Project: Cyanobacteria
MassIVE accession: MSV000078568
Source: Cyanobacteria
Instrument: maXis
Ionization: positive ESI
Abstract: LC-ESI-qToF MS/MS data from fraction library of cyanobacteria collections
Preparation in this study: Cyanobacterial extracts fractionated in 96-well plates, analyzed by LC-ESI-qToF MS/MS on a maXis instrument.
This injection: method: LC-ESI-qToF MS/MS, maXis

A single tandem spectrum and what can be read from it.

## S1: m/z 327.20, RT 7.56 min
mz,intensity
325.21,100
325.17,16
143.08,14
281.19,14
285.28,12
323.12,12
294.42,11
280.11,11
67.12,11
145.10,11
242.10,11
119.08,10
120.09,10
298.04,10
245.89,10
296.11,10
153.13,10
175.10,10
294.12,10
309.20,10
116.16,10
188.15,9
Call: Ion formula probably C18H31O3S+. The call may need more than this one scan.
